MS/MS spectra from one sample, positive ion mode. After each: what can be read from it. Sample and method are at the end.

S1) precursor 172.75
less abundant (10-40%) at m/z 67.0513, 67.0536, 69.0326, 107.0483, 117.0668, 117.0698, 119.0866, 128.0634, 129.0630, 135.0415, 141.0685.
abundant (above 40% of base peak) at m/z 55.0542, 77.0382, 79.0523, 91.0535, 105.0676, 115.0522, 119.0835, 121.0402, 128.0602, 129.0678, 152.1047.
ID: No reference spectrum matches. No confident formula. Elutes at 14.8 min.

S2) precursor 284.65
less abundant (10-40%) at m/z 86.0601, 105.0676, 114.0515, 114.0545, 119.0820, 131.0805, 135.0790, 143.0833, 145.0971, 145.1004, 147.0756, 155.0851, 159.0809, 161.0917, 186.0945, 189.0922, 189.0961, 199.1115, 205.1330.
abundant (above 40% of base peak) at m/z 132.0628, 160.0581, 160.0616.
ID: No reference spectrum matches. No confident formula. Elutes at 14.8 min.

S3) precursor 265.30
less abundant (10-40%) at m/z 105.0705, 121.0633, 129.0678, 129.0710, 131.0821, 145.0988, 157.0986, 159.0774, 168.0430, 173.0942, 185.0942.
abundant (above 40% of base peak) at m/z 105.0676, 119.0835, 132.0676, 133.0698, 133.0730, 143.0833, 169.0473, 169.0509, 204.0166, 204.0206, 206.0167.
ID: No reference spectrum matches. No confident formula. Elutes at 14.9 min.

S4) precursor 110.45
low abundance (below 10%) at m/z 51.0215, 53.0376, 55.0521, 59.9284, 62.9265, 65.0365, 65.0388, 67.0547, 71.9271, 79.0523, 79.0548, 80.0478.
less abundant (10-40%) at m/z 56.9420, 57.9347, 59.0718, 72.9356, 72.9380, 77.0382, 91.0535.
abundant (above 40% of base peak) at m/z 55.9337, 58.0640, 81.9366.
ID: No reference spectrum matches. No confident formula. Elutes at 14.9 min.

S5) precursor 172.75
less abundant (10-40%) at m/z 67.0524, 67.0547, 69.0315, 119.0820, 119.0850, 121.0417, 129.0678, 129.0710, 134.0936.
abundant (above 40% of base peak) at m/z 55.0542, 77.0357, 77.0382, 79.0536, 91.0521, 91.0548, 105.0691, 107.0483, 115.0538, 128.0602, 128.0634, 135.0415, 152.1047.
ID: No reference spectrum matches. No confident formula. Elutes at 14.8 min.

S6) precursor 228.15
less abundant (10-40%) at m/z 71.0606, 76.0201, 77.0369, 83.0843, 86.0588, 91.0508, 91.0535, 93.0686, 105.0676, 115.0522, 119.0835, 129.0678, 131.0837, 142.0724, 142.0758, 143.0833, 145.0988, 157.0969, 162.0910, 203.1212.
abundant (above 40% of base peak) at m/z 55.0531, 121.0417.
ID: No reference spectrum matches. No confident formula. Small ions: 71.0606 C3H7N2+. Elutes at 14.9 min.

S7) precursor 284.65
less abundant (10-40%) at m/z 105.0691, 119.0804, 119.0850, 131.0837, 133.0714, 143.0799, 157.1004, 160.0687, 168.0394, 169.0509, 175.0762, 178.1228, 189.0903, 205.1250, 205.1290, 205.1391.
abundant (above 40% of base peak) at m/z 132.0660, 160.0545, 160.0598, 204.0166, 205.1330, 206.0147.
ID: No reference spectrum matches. No confident formula. Elutes at 14.8 min.

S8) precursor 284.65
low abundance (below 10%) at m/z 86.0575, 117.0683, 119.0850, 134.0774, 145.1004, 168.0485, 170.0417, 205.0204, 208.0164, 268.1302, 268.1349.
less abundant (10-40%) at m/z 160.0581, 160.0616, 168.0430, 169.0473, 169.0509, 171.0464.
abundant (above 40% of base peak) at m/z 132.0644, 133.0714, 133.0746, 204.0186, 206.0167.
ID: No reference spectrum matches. No confident formula. Elutes at 14.9 min.

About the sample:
Organism listed for the study: Water
Preparation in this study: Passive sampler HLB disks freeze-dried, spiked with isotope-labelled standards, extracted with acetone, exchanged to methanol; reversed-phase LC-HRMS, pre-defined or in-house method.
Method: in-house method, reversed-phase LC-HRMS
Material: drinking water passive sampler extract
Repository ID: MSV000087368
